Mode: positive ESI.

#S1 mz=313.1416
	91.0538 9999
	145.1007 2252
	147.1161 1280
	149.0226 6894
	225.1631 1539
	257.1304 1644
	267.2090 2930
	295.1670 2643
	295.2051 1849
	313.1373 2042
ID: [M+H]+ of C19H20O4; a weak lead is Benzyl butyl phthalate, CCCCOC(=O)c1ccccc1C(=O)OCc1ccccc1 or something close to it. Likely class: Benzene and substituted derivatives. (p = 0.70). Elutes at 801 s.
Candidates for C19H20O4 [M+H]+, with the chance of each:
- Benzyl butyl phthalate, CCCCOC(=O)c1ccccc1C(=O)OCc1ccccc1 (70%)
- something else (30%)

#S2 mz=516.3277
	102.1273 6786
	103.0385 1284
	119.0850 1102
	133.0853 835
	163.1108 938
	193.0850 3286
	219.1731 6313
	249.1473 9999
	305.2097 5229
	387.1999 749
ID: By mass alone: 163.1108 C11H15O+, 133.0853 C6H13O3+, 119.0850 C9H11+, 103.0385 C4H7O3+, 102.1273 C6H16N+. Formula candidates: C30H46NO6+, score 0.27. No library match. Elutes at 695 s.

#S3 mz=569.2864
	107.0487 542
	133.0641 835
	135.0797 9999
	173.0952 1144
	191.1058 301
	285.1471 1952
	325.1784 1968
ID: [M+H]+ of C36H40O6; a weak lead is CC(C)(c1ccc(O)cc1)c1ccc(OCC(O)COc2ccc(C(C)(C)c3ccc(OCC4CO4)cc3)cc2)cc1 or something close to it. Likely class: Benzene and substituted derivatives. (p = 0.51). Elutes at 766 s.
Candidates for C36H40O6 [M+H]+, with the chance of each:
- CC1(C)c2ccc(cc2)OCC(O)COc2ccc(cc2)C(C)(C)c2ccc(cc2)OCC(O)COc2ccc1cc2 (30%)
- CC(C)(c1ccc(O)cc1)c1ccc(OCC(O)COc2ccc(C(C)(C)c3ccc(OCC4CO4)cc3)cc2)cc1 (25%)
- something else (45%)

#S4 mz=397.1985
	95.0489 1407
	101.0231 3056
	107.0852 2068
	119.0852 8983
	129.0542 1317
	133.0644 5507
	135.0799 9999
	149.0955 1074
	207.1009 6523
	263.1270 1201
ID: Best ion formula, uncertain: C24H29O5+. (p = 0.58). Elutes at 837 s.
Candidates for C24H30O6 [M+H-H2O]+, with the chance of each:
- Dimethyldibenzylidene sorbitol, Cc1ccc(C2OC3COC(c4ccc(C)c(C)c4)OC3C(C(O)CO)O2)cc1C (10%)
- Cc1cc(C)cc(C2OC3COC(c4cc(C)cc(C)c4)OC3C(C(O)CO)O2)c1 (3%)
- something else (87%)

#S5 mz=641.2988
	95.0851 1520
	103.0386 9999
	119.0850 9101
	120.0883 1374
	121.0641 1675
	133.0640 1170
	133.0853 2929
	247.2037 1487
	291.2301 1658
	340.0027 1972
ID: By mass alone: 133.0853 C6H13O3+, 121.0641 C8H9O+, 119.0850 C9H11+, 103.0386 C4H7O3+, 95.0851 C7H11+. Formula: undetermined. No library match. Elutes at 812 s.

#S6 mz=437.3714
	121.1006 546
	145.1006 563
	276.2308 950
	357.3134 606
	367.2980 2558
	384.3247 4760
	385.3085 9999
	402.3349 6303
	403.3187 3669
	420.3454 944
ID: Losses from the precursor: H2O + NH3 to 402.3349. Best ion formula, uncertain: C26H49N2O3+. This scan alone may not settle the call. Elutes at 783 s.

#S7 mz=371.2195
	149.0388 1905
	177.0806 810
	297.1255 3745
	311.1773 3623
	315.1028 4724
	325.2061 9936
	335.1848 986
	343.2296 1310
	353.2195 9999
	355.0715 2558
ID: Composition C23H31O4+; not identified further. This scan alone may not settle the call. Much of the strong signal is not assigned to this ion. Elutes at 759 s.

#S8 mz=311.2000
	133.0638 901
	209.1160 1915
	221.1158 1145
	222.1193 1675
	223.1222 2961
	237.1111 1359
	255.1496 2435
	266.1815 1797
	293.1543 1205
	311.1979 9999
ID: Best ion formula, uncertain: C21H27O2+. This scan alone may not settle the call. Elutes at 738 s.

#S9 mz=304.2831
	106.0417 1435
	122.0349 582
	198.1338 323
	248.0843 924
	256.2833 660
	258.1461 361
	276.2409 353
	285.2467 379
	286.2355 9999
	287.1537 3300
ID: Composition C17H38NO3+; not identified further. This scan alone may not settle the call. Much of the strong signal is not assigned to this ion. Elutes at 707 s.

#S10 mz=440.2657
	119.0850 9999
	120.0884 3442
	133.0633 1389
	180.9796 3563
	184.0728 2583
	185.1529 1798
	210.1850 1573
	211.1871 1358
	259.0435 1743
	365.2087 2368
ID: By mass alone: 119.0850 C9H11+. Formula: undetermined. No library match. Elutes at 694 s.

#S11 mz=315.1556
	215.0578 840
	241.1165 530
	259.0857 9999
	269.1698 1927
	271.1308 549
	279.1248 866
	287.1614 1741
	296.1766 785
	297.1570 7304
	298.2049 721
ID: Losses from the precursor: CO to 287.1614. Best ion formula, uncertain: C17H24NaO4+. Another ion of the same compound would help confirm this. Much of the strong signal is not assigned to this ion. Elutes at 740 s.

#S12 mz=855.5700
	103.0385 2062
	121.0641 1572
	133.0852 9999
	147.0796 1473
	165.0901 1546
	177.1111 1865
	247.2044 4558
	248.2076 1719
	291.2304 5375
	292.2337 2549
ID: By mass alone: 133.0852 C6H13O3+, 121.0641 C8H9O+, 103.0385 C4H7O3+. Formula: undetermined. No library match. Elutes at 830 s.

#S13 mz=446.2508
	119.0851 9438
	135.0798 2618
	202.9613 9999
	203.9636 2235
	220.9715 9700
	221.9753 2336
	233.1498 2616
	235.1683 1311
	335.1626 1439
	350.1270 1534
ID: Best ion formula, uncertain: C25H36NO6+. This scan alone may not settle the call. Elutes at 707 s.

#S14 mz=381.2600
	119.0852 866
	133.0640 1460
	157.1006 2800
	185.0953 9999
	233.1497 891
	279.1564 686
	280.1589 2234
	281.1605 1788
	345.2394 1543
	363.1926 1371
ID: Losses from the precursor: 2 H2O to 345.2394. By mass alone: 157.1006 C12H13+, 119.0852 C9H11+. Formula: undetermined. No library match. Elutes at 728 s.

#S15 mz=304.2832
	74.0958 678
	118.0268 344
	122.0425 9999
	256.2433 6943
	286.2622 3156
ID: Best ion formula, uncertain: C17H38NO3+. This scan alone may not settle the call. Much of the strong signal is not assigned to this ion. Elutes at 833 s.

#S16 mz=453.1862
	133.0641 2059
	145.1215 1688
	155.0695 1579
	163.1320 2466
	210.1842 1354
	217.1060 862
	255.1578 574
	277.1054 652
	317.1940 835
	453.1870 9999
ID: By mass alone: 163.1320 C8H19O3+, 155.0695 C8H11O3+, 145.1215 C8H17O2+. Formula: undetermined. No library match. Elutes at 731 s.

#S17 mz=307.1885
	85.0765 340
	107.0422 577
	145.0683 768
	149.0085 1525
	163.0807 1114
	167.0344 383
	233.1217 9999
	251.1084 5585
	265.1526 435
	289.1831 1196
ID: Composition C18H27O4+; not identified further. This scan alone may not settle the call. Much of the strong signal is not assigned to this ion. Elutes at 721 s.

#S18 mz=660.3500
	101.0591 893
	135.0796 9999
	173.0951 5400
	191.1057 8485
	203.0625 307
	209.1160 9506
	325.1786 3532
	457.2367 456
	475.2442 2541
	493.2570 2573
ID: [M+NH4]+ of C39H46O8, probably CC(C)(c1ccc(OCC(O)CO)cc1)c1ccc(OCC(O)COc2ccc(C(C)(C)c3ccc(OCC4CO4)cc3)cc2)cc1. Likely class: Benzene and substituted derivatives. (p = 0.77). Elutes at 696 s.
Candidates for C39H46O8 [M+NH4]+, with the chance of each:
- CC(C)(c1ccc(OCC(O)CO)cc1)c1ccc(OCC(O)COc2ccc(C(C)(C)c3ccc(OCC4CO4)cc3)cc2)cc1 (77%)
- something else (23%)

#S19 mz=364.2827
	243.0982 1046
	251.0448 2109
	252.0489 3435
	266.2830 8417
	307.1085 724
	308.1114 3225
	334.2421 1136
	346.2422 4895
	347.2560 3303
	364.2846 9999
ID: Losses from the precursor: NH3 to 347.2560. Best ion formula, uncertain: C22H38NO3+. Elutes at 761 s.

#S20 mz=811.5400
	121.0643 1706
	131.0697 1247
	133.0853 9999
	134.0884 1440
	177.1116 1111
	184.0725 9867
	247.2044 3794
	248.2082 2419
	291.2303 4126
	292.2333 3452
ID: By mass alone: 133.0853 C6H13O3+, 131.0697 C6H11O3+, 121.0643 C8H9O+. Formula: undetermined. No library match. Elutes at 848 s.

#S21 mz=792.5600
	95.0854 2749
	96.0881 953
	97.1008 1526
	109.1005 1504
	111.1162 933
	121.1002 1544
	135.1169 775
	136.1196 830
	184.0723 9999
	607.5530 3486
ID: By mass alone: 121.1002 C9H13+, 111.1162 C8H15+, 109.1005 C8H13+, 97.1008 C7H13+, 95.0854 C7H11+. Formula: undetermined. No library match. Elutes at 698 s.

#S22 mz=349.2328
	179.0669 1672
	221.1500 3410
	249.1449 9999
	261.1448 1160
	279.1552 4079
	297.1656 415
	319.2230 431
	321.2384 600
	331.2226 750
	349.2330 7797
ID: Formula candidates: C19H34NaO4+, score 0.13. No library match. Elutes at 742 s.

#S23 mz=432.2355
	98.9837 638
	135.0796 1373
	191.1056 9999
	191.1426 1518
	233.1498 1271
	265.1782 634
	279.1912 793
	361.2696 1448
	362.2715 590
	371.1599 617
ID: [M+NH4]+ of C24H30O6; a weak lead is CC(C)(c1ccc(OCC(O)COCC2CO2)cc1)c1ccc(OCC2CO2)cc1 or something close to it. Likely class: Benzene and substituted derivatives. (p = 0.51). Elutes at 756 s.
Candidates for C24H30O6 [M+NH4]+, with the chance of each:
- CC(C)(c1ccc(OCC(O)COCC2CO2)cc1)c1ccc(OCC2CO2)cc1 (13%)
- something else (87%)

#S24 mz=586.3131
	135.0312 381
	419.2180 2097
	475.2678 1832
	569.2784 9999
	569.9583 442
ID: Composition C36H44NO6+; not identified further. This scan alone may not settle the call. Elutes at 758 s.

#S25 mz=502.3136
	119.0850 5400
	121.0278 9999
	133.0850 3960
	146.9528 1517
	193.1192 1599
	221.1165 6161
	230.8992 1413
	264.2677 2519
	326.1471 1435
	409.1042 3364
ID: Best ion formula, uncertain: C29H44NO6+. (p = 0.70). Elutes at 726 s.

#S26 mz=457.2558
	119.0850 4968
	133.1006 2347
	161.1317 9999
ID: Best ion formula, uncertain: C27H37O6+. This scan alone may not settle the call. (p = 0.69). Elutes at 785 s.

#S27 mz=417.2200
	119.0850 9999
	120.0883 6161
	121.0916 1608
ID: By mass alone: 119.0850 C9H11+. Formula candidates: C19H33N2O8+, score 0.09. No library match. Elutes at 728 s.

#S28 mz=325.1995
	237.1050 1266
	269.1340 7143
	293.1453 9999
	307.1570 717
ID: Best ion formula, uncertain: C18H29O5+. This scan alone may not settle the call. Much of the strong signal is not assigned to this ion. Elutes at 705 s.

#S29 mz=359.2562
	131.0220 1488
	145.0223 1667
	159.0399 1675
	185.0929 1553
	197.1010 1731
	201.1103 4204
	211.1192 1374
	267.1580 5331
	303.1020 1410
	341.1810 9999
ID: Composition C23H35O3+; not identified further. This scan alone may not settle the call. Much of the strong signal is not assigned to this ion. Elutes at 832 s.

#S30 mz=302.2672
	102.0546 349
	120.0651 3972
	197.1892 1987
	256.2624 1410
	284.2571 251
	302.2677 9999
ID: Losses from the precursor: CH2O2 to 256.2624. Fragments: 256.2624 C16H34NO+, 197.1892 C13H25O+, 120.0651 C4H10NO3+, 102.0546 C4H8NO2+. [M+H]+ of C17H35NO3; a weak lead is CCCCCCCCCCCCCNC(C(=O)O)C(C)O or something close to it. Likely class: Carboxylic acids and derivatives. (p = 0.68). Elutes at 700 s.
Candidates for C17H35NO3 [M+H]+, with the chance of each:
- CCCCCCCCCCCCCNC(C(=O)O)C(C)O (68%)
- CCCCCCCCCCCC(C)NC(C(=O)O)C(C)O (in silico) (5%)
- something else (27%)

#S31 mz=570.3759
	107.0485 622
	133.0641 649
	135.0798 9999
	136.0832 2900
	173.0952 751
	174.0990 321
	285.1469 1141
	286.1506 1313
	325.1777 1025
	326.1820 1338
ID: Best ion formula, uncertain: C34H52NO6+. Another ion of the same compound would help confirm this. (p = 0.57). Elutes at 760 s.

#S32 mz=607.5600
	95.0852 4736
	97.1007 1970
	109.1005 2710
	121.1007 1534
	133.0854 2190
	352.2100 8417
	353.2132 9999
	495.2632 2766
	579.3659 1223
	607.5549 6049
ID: By mass alone: 133.0854 C6H13O3+, 121.1007 C9H13+, 109.1005 C8H13+, 97.1007 C7H13+, 95.0852 C7H11+. Formula: undetermined. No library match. Elutes at 799 s.

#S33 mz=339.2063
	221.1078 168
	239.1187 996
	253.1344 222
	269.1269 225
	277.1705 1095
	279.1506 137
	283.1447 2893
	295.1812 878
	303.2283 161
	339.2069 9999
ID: Losses from the precursor: C4H8 to 283.1447. Formula candidates: C19H32O3P+, score 0.21. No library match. Elutes at 804 s.

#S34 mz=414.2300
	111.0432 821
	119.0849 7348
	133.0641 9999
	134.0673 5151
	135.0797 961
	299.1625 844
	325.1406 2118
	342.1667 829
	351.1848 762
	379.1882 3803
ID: By mass alone: 135.0797 C9H11O+, 119.0849 C9H11+. Formula: undetermined. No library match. Elutes at 754 s.

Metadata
Species: Homo sapiens
Mass spectrometer: LTQ Orbitrap Velos
Preparation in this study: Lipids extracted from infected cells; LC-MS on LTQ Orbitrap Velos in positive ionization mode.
Run details: time: 36 h post-infection; material: cells; treatment: icSARS-CoV infection; method: lipidomics, positive ionization, LTQ Orbitrap Velos; strain: 2B4; dose: MOI 5
Dataset: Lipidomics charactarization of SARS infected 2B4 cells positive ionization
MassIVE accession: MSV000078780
